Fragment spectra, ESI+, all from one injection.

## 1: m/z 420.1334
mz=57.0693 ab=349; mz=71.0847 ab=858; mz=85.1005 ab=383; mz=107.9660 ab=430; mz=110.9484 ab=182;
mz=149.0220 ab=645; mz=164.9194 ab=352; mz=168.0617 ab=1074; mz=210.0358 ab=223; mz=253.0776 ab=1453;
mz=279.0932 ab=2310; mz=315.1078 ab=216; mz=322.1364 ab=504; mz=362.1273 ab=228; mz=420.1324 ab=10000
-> Tentatively O=C(O)COCCN1CCN(C2=Nc3ccccc3Sc3ccccc32)CC1 (C21H23N3O3S, [M+Na]+). Class: Benzothiazepines. This ion alone may not settle the call. RT = 12.3 min.
Fragment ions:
  57.0693: C4H9+
  71.0847: C5H11+
  85.1005: C6H13+
  149.0220: C8H5O3+
  168.0617: C6H11NNaO3+
  210.0358: C13H8NS+
  253.0776: C15H13N2S+
  279.0932: C17H15N2S+
  315.1078: C18H16N2NaO2+
  362.1273: C19H21N3NaOS+ (C2H2O2 lost)
  420.1324: C21H23N3NaO3S+ precursor

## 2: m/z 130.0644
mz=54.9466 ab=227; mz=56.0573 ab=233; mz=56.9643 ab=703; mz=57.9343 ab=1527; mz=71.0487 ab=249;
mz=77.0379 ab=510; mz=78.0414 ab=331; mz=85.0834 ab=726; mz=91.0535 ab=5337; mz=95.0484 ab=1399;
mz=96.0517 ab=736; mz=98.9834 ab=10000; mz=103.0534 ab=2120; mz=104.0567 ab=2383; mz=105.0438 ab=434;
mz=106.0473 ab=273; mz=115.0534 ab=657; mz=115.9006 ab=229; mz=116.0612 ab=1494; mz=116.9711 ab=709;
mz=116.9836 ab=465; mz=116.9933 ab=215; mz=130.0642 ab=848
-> Ion formula C9H8N+; adduct and structure open. This scan alone may not settle the call. Much of the strong signal is not assigned to this ion. RT = 12.2 min

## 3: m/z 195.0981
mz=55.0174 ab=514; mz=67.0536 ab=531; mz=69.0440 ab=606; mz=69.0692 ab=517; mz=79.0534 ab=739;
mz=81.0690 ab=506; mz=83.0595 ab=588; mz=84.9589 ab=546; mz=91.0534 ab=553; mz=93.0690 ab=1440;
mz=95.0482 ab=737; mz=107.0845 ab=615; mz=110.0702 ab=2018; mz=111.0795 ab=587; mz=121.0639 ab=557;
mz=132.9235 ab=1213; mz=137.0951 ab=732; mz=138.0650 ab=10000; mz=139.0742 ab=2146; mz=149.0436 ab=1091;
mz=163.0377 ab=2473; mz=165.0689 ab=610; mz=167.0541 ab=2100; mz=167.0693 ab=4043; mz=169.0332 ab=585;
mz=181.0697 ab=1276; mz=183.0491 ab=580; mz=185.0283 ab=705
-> Ion formula probably C9H16NaO3+. Possibly formed in the source. RT = 12.3 min.
Fragment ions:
  55.0174: C3H3O+
  67.0536: C5H7+
  69.0692: C5H9+
  79.0534: C6H7+
  81.0690: C6H9+
  91.0534: C7H7+
  93.0690: C7H9+
  95.0482: C6H7O+
  107.0845: C8H11+ (CH5NaO3 lost)
  111.0795: C7H11O+ (C2H5NaO2 lost)
  121.0639: C8H9O+ (CH7NaO2 lost)
  137.0951: C9H13O+ (H3NaO2 lost)
  139.0742: C8H11O2+ (CH5NaO lost)

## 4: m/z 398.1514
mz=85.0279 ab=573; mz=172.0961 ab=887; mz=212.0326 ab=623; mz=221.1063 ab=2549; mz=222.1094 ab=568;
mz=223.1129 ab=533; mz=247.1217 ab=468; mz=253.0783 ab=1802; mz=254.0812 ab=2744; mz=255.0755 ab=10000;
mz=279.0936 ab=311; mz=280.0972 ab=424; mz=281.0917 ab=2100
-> Ion formula C21H24N3O3S+; adduct and structure open. RT = 12.3 min

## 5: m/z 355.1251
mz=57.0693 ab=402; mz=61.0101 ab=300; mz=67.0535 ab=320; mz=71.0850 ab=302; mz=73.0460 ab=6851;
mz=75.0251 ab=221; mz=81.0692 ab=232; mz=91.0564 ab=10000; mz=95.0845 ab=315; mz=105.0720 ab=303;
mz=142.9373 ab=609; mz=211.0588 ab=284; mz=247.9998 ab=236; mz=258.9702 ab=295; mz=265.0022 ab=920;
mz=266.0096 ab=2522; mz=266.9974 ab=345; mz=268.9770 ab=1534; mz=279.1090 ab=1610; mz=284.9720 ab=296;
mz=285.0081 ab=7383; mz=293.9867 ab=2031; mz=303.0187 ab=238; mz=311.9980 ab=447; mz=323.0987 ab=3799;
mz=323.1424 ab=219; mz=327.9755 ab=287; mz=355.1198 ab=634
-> Ion formula probably C17H20N2NaO5+. This ion alone may not settle the call. Much of the strong signal is not assigned to this ion. RT = 12.3 min

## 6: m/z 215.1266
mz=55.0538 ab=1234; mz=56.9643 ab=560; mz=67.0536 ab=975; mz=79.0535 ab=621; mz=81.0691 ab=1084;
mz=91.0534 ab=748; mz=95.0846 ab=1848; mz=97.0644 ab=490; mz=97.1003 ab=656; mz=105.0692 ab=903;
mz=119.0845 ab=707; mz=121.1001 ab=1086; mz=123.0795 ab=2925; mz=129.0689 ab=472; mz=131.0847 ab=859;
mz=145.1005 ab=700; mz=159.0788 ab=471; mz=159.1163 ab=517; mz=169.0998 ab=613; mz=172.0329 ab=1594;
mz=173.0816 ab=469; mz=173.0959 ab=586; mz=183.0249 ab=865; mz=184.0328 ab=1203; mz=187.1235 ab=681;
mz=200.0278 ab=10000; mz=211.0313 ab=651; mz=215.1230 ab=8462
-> Low-mass fragments fit 123.0795 C8H11O+, 121.1001 C9H13+, 97.1003 C7H13+, 95.0846 C7H11+, 81.0691 C6H9+, 79.0535 C6H7+, 67.0536 C5H7+, 55.0538 C4H7+. RT = 12.3 min

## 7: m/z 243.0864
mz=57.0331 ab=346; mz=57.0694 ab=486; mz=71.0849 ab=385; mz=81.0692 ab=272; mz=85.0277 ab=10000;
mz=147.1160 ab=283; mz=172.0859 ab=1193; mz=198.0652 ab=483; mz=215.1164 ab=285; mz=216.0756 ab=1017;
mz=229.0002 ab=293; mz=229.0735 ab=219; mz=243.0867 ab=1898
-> Likely lumichrome, Cc1cc2nc3[nH]c(=O)[nH]c(=O)c3nc2cc1C or a close isomer (C12H10N4O2, [M+H]+). RT = 12.3 min.
Fragment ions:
  85.0277: C4H5O2+
  172.0859: C10H10N3+ (C2HNO2 lost)
  198.0652: C11H8N3O+ (CH3NO lost)
  216.0756: C11H10N3O2+ (HCN lost)
  243.0867: C12H11N4O2+ precursor
Chance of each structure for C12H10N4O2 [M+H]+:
  lumichrome, Cc1cc2nc3[nH]c(=O)[nH]c(=O)c3nc2cc1C (46%)
  Cc1cc2nc3[nH]c(=O)c(=O)[nH]c3nc2cc1C (4%)
  6,9-dimethyl-1H-benzo[g]pteridine-2,4-dione, Cc1ccc(C)c2nc3c(=O)[nH]c(=O)[nH]c3nc12 (3%)
  something else (47%)

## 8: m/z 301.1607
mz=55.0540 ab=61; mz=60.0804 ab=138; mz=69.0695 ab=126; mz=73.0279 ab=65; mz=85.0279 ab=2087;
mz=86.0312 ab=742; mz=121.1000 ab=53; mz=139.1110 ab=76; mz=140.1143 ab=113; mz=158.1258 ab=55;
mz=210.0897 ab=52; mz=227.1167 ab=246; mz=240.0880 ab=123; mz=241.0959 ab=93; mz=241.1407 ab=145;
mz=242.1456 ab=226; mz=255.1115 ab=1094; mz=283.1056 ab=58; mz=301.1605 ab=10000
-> Low-mass fragments fit 85.0279 C4H5O2+, 69.0695 C5H9+, 60.0804 C3H10N+. RT = 12.2 min

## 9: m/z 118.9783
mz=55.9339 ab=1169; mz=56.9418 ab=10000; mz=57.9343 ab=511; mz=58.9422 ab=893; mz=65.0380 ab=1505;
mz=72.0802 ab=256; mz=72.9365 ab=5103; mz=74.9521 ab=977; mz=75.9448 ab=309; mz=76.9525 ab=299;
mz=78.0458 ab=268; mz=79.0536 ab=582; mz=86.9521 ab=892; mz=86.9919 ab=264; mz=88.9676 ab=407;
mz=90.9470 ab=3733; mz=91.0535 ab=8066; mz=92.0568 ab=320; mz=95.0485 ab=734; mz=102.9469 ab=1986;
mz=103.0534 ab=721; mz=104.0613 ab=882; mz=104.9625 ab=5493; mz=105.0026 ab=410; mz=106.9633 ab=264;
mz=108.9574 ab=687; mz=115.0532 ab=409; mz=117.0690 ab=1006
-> Likely iron adduct ion: FeC2H7O2+. RT = 12.3 min

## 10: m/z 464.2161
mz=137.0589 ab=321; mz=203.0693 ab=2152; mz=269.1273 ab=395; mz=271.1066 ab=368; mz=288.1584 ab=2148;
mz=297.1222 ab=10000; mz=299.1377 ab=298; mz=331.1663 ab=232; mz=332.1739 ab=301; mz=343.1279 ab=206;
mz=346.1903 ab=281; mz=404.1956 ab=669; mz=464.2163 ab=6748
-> C26H30N3O5+; most likely C26H29N3O5 as [M+H]+. No structure assigned. RT = 12.3 min

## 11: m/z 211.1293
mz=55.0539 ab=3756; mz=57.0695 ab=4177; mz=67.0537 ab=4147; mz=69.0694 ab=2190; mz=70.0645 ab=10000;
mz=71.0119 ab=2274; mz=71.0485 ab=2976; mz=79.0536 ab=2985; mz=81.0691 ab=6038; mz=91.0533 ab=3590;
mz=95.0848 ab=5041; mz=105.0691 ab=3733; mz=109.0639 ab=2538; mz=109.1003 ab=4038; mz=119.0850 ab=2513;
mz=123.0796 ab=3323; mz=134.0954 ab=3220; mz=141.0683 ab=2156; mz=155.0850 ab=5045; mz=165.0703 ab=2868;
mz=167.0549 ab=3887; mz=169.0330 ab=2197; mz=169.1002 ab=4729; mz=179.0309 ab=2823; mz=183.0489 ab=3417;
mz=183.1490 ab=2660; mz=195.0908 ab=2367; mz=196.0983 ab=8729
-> Low-mass fragments fit 134.0954 C9H12N+, 71.0485 C4H7O+, 69.0694 C5H9+, 57.0695 C4H9+, 55.0539 C4H7+. RT = 12.2 min

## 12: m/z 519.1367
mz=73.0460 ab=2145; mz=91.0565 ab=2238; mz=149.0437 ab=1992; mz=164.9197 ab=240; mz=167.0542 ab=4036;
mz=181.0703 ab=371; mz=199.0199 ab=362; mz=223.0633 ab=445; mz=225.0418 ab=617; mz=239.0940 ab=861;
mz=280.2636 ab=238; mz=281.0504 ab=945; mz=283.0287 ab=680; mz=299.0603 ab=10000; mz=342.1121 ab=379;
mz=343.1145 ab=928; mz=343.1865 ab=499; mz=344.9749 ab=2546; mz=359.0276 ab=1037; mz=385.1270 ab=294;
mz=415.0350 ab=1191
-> Reads as siloxane background ion. RT = 12.3 min

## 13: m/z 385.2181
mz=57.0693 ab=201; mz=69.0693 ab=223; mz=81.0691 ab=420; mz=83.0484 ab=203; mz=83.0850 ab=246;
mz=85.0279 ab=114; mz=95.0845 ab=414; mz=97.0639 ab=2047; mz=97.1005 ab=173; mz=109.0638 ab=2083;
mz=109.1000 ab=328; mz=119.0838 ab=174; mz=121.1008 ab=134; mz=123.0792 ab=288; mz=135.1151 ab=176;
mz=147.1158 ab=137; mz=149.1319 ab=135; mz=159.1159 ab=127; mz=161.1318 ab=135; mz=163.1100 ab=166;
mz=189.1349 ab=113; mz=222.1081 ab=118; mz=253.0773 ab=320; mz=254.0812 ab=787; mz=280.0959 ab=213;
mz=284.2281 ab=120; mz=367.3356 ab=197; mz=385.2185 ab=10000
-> Low-mass fragments fit 161.1318 C12H17+, 159.1159 C12H15+, 147.1158 C11H15+, 123.0792 C8H11O+, 121.1008 C9H13+, 109.1000 C8H13+, 109.0638 C7H9O+, 97.1005 C7H13+, 97.0639 C6H9O+, 95.0845 C7H11+, 85.0279 C4H5O2+, 83.0850 C6H11+, 83.0484 C5H7O+, 81.0691 C6H9+, 69.0693 C5H9+, 57.0693 C4H9+. RT = 12.2 min

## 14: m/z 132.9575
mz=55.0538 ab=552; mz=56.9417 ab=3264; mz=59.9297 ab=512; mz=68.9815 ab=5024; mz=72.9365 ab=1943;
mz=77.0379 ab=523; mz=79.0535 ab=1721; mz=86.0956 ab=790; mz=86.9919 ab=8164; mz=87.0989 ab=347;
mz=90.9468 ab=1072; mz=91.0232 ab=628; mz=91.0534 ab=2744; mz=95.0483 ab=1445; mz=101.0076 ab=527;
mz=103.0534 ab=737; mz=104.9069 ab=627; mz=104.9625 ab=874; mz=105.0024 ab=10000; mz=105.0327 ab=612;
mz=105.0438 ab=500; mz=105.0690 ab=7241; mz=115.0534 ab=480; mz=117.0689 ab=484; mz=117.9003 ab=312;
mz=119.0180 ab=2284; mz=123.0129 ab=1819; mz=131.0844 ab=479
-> Mass differences fit C2H2O to 90.9468, C2H4O2 to 72.9365. RT = 12.3 min

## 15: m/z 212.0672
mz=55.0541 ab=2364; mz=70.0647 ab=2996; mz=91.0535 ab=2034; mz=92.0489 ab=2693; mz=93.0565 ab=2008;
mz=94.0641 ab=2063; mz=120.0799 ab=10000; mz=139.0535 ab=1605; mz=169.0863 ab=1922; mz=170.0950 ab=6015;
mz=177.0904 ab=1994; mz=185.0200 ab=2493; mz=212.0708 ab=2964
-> [M+Na]+ of C11H11NO2, probably Indole-3-propionic acid, O=C(O)CCc1c[nH]c2ccccc12. This ion alone may not settle the call. RT = 12.2 min.
Fragment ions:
  55.0541: C4H7+
  70.0647: C4H8N+
  91.0535: C7H7+
  92.0489: C6H6N+
  93.0565: C6H7N+•
  94.0641: C6H8N+
  120.0799: C8H10N+ (C3HNaO2 lost)
  139.0535: C11H7+ (H4NNaO2 lost)

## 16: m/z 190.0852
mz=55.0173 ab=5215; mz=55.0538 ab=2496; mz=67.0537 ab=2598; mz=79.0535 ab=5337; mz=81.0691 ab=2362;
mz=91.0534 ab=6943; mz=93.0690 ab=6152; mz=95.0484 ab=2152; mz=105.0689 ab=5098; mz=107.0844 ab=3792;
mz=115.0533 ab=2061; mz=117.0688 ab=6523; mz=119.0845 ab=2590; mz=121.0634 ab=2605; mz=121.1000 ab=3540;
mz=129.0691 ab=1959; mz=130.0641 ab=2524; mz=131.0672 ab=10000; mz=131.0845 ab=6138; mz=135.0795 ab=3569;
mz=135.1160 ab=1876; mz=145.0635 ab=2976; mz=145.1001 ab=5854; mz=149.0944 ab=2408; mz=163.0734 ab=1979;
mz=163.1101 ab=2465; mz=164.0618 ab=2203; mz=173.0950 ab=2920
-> Ion formula C11H12NO2+; adduct and structure open. RT = 12.2 min.
Fragment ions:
  55.0173: C3H3O+
  55.0538: C4H7+
  67.0537: C5H7+
  79.0535: C6H7+
  81.0691: C6H9+
  91.0534: C7H7+ (C4H5NO2 lost)
  93.0690: C7H9+ (C4H3NO2 lost)
  95.0484: C6H7O+ (C5H5NO lost)
  105.0689: C8H9+ (C3H3NO2 lost)
  107.0844: C8H11+ (C3HNO2 lost)
  115.0533: C9H7+ (C2H5NO2 lost)
  117.0688: C9H9+ (C2H3NO2 lost)
  119.0845: C9H11+ (C2HNO2 lost)
  121.0634: C8H9O+ (C3H3NO lost)
  129.0691: C10H9+ (CH3NO2 lost)
  130.0641: C9H8N+ (C2H4O2 lost)
  131.0845: C10H11+ (CHNO2 lost)
  135.0795: C9H11O+ (C2HNO lost)
  145.0635: C10H9O+ (CH3NO lost)
  163.0734: C10H11O2+ (HCN lost)

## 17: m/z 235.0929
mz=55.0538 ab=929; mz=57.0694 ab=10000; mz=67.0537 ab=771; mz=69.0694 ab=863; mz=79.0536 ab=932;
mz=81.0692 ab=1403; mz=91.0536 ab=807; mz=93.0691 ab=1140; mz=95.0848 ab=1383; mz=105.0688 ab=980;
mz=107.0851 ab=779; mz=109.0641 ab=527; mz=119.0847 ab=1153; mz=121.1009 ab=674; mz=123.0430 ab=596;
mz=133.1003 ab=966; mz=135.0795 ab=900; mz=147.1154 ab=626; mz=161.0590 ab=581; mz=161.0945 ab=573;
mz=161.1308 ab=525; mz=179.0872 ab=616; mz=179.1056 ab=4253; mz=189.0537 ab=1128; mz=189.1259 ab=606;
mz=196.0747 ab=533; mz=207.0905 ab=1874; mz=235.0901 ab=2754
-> Ion formula probably C11H16NaO4+. RT = 12.3 min.
Fragment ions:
  55.0538: C4H7+
  57.0694: C4H9+
  67.0537: C5H7+
  69.0694: C5H9+
  79.0536: C6H7+
  81.0692: C6H9+
  91.0536: C7H7+
  93.0691: C7H9+
  95.0848: C7H11+
  105.0688: C8H9+
  107.0851: C8H11+
  109.0641: C7H9O+
  119.0847: C9H11+
  121.1009: C9H13+
  123.0430: C7H7O2+
  133.1003: C10H13+
  135.0795: C9H11O+
  161.0590: C10H9O2+ (CH7NaO2 lost)
  161.0945: C11H13O+ (H3NaO3 lost)
  235.0901: C11H16NaO4+ precursor

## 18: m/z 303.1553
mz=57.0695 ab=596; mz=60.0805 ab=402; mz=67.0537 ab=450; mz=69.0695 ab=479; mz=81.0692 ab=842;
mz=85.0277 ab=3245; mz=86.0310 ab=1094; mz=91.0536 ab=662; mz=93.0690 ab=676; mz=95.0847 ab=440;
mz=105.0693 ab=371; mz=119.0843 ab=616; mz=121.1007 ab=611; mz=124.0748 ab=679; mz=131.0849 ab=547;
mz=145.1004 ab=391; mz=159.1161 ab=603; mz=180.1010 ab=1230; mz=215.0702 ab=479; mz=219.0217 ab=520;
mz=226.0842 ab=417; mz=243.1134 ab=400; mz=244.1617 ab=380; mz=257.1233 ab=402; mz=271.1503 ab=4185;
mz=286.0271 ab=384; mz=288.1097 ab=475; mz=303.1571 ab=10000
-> Low-mass fragments fit 159.1161 C12H15+, 145.1004 C11H13+, 131.0849 C10H11+, 124.0748 C7H10NO+, 121.1007 C9H13+, 119.0843 C9H11+, 105.0693 C8H9+, 95.0847 C7H11+, 93.0690 C7H9+, 91.0536 C7H7+, 85.0277 C4H5O2+, 81.0692 C6H9+, 69.0695 C5H9+, 67.0537 C5H7+, 60.0805 C3H10N+, 57.0695 C4H9+. RT = 12.2 min

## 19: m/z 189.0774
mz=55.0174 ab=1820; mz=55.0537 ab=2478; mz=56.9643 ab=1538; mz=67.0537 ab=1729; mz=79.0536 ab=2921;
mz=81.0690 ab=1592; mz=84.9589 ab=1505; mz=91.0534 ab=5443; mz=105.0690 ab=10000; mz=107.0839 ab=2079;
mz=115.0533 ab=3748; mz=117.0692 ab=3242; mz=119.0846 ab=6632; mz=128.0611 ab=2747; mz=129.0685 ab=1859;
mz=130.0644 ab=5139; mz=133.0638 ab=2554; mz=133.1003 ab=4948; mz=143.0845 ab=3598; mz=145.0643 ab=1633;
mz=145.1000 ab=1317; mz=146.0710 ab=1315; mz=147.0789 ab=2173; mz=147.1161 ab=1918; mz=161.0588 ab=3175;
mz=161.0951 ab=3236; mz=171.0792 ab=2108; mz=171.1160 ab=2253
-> Mass differences fit HNCO to 146.0710. Low-mass fragments fit 147.0789 C10H11O+, 143.0845 C11H11+, 130.0644 C9H8N+, 129.0685 C10H9+, 119.0846 C9H11+, 117.0692 C9H9+, 115.0533 C9H7+, 81.0690 C6H9+, 79.0536 C6H7+, 67.0537 C5H7+, 55.0537 C4H7+, 55.0174 C3H3O+. RT = 12.3 min

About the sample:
Organism or sample type: Homo sapiens
MS platform: Orbitrap Fusion Lumos
Study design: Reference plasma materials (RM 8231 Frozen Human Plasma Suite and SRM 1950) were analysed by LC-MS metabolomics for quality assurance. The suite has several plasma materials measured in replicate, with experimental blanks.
Extract: cold ethanol protein precipitation
Method: C18 HSS T3, positive mode
Material: plasma (NIST SRM 1950)
Title: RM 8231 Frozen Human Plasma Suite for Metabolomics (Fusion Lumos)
